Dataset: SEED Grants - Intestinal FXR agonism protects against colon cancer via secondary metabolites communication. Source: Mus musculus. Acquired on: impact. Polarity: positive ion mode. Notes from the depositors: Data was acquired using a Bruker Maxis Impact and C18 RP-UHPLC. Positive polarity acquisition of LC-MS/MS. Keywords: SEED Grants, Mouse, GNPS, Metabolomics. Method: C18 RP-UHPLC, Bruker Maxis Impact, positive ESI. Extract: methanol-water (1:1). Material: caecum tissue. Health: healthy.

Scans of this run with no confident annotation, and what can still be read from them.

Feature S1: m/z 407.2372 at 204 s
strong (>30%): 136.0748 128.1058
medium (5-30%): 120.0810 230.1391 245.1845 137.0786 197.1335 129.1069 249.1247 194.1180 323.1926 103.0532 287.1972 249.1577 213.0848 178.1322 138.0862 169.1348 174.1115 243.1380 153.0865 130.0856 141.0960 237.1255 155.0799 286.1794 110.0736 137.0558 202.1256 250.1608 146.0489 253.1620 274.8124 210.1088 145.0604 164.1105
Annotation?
Ion C18H35N2O8+, likely [M+H]+ of C18H34N2O8; structure open. A better scan would help confirm this.
Fragment ions: 245.1845 C12H25N2O3+; 243.1380 C16H19O2+; 194.1180 C11H16NO2+; 174.1115 C8H16NO3+; 153.0865 C4H13N2O4+; 145.0604 C5H9N2O3+; 137.0558 C3H9N2O4+; 136.0748 C8H10NO+; 130.0856 C6H12NO2+; 128.1058 C7H14NO+; 120.0810 C8H10N+; 103.0532 C8H7+

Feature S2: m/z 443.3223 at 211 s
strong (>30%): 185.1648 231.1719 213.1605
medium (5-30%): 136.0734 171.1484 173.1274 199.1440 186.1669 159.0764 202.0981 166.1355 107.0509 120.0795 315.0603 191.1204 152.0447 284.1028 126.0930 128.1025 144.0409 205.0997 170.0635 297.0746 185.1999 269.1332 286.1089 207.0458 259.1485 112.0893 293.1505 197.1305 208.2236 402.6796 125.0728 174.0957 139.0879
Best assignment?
Ion formula probably C22H43N4O5+.
Fragment ions: 231.1719 C14H21N3+•; 205.0997 C16H13+; 202.0981 C13H14O2+•; 199.1440 C10H19N2O2+; 185.1999 C11H25N2+; 185.1648 C10H21N2O+; 173.1274 C8H17N2O2+; 171.1484 C9H19N2O+; 159.0764 C6H11N2O3+; 152.0447 C6H6N3O2+; 144.0409 C4H6N3O3+; 120.0795 C8H10N+

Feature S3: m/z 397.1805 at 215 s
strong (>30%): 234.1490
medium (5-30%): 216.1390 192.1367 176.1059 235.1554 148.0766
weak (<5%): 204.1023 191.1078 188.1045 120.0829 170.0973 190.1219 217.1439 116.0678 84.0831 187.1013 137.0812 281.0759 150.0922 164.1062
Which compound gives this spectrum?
Ion formula probably C19H29N2O5S+. Likely class: Carboxylic acids and derivatives.
Fragment ions: 235.1554 C14H21NO2+•; 234.1490 C14H20NO2+; 204.1023 C12H14NO2+; 176.1059 C11H14NO+

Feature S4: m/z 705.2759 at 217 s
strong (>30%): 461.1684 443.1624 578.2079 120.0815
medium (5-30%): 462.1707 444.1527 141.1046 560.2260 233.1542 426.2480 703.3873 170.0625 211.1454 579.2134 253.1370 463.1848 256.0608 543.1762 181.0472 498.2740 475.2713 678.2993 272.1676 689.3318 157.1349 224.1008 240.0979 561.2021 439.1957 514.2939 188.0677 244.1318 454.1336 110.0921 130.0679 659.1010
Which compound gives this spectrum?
No annotation.

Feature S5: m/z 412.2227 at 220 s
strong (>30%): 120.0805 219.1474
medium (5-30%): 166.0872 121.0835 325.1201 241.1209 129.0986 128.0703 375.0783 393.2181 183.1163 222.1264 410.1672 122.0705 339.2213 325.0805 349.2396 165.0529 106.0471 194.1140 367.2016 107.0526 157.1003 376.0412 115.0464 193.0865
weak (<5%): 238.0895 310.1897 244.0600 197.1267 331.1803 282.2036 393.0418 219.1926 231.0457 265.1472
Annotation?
Ion formula probably C23H30N3O4+.
Candidates for C23H29N3O4 [M+H]+, with the chance of each: Val-Phe-Phe, CC(C)C(N)C(=O)NC(Cc1ccccc1)C(=O)NC(Cc1ccccc1)C(=O)O 0.21; Phe-Val-Phe, CC(C)C(NC(=O)C(N)Cc1ccccc1)C(=O)NC(Cc1ccccc1)C(=O)O 0.10; other 0.69
Fragment ions: 367.2016 C22H27N2O3+ (loss of CH3NO); 331.1803 C22H23N2O+ (loss of CH7NO3); 310.1897 C19H24N3O+; 244.0600 C13H10NO4+; 241.1209 C16H17O2+; 222.1264 C16H16N+; 183.1163 C14H15+; 157.1003 C12H13+; 128.0703 C6H10NO2+; 122.0705 C6H8N3+; 120.0805 C8H10N+

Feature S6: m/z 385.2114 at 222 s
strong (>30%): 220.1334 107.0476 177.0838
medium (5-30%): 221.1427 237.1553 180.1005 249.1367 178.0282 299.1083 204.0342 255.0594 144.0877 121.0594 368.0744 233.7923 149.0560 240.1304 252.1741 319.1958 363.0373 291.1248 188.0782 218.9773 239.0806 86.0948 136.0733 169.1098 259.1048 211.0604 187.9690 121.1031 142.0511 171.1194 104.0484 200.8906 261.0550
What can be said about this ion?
Ion formula probably C22H29N2O4+.

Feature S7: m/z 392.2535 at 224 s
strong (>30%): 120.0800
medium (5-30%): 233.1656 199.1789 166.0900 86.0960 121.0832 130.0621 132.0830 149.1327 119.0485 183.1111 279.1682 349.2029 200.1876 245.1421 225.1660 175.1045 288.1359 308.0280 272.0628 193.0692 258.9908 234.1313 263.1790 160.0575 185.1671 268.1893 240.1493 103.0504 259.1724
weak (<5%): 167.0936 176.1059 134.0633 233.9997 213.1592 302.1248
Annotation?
Ion formula probably C21H34N3O4+.
Candidates for C21H33N3O4 [M+H]+, with the chance of each: Phe-Leu-Leu, CC(C)CC(NC(=O)C(CC(C)C)NC(=O)C(N)Cc1ccccc1)C(=O)O 0.07; Ile-Phe-Leu, CCC(C)C(N)C(=O)NC(Cc1ccccc1)C(=O)NC(CC(C)C)C(=O)O 0.07; Leu-Leu-Phe, CC(C)CC(N)C(=O)NC(CC(C)C)C(=O)NC(Cc1ccccc1)C(=O)O 0.05; Leu-Phe-Leu, CC(C)CC(N)C(=O)NC(Cc1ccccc1)C(=O)NC(CC(C)C)C(=O)O 0.05; Ile-Phe-Ile, CCC(C)C(N)C(=O)NC(Cc1ccccc1)C(=O)NC(C(=O)O)C(C)CC 0.04; other 0.72
Fragment ions: 268.1893 C15H26NO3+; 263.1790 C20H23+; 213.1592 C11H21N2O2+; 176.1059 C11H14NO+; 149.1327 C11H17+; 120.0800 C8H10N+; 119.0485 C8H7O+; 103.0504 C3H7N2O2+; 86.0960 C5H12N+

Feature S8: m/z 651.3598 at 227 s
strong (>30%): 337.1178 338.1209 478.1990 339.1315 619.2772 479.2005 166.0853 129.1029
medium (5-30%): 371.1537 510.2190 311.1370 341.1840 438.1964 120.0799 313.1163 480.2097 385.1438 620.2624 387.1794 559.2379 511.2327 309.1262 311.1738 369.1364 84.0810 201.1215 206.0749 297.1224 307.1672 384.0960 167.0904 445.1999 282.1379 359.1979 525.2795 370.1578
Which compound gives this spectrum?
Small ions: 120.0799 C8H10N+, 84.0810 C5H10N+.

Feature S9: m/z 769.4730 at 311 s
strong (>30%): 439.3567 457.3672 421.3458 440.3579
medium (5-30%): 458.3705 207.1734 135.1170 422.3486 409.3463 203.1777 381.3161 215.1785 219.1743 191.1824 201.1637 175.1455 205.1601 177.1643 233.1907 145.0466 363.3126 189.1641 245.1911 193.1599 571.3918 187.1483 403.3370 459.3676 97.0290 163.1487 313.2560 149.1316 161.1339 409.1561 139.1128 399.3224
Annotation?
Ion C41H69O13+, likely [M+H]+ of C41H68O13; structure open. Likely class: Prenol lipids.
Fragment ions: 459.3676 C26H51O6+; 457.3672 C30H49O3+; 439.3567 C30H47O2+; 421.3458 C30H45O+; 409.3463 C29H45O+; 219.1743 C15H23O+; 215.1785 C16H23+; 207.1734 C14H23O+; 201.1637 C15H21+; 189.1641 C14H21+; 187.1483 C14H19+; 163.1487 C12H19+; 149.1316 C11H17+; 135.1170 C10H15+; 97.0290 C5H5O2+

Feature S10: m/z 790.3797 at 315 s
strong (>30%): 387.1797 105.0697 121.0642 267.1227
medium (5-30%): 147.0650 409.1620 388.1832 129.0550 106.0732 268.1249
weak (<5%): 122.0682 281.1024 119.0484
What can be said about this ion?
Ion C44H56NO12+, likely [2M+NH4]+ of C22H26O6; structure open. Another ion of the same compound would help confirm this.
Fragment ions: 409.1620 C24H25O6+; 387.1797 C22H27O6+; 267.1227 C14H19O5+; 147.0650 C6H11O4+; 129.0550 C6H9O3+; 121.0642 C8H9O+; 105.0697 C8H9+

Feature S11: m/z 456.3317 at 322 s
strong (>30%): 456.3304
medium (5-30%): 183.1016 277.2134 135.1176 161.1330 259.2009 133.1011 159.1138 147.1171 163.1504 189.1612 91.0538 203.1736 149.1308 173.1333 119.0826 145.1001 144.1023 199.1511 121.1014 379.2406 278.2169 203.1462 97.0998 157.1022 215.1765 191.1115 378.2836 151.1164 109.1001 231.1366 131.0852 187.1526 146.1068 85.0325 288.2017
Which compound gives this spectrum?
Ion formula probably C25H46NO6+.

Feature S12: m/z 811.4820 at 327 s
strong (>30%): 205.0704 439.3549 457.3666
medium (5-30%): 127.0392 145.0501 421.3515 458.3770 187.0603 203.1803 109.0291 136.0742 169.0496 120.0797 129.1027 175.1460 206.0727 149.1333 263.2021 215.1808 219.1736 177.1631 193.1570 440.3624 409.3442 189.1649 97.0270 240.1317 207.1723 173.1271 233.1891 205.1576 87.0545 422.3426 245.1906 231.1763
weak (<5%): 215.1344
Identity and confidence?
Small ions: 145.0501 C7H5N4+, 127.0392 C6H7O3+, 87.0545 C3H7N2O+.

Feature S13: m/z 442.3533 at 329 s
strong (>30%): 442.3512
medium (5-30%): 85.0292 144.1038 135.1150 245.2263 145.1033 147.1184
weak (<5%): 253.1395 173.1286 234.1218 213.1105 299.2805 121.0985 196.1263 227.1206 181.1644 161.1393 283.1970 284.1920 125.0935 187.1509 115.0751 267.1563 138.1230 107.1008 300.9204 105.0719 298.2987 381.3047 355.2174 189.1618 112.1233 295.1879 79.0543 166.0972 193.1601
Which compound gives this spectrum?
Small ions: 166.0972 C8H12N3O+, 161.1393 C6H17N4O+, 115.0751 C6H11O2+, 79.0543 C6H7+.

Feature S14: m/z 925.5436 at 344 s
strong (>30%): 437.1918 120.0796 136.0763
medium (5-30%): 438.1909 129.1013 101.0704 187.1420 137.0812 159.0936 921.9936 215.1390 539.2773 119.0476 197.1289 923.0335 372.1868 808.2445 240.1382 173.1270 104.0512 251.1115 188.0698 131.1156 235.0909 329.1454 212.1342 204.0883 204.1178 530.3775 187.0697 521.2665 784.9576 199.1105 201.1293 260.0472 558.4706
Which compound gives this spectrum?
Small ions: 101.0704 C4H9N2O+.

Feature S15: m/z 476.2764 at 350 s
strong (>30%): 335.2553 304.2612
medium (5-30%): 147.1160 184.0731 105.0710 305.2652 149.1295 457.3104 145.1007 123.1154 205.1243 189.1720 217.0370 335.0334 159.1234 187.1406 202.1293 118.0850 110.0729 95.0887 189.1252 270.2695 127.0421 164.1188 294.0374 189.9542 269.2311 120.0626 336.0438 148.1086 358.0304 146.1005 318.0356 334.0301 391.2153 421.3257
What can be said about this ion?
Ion formula probably C23H43NO7P+.
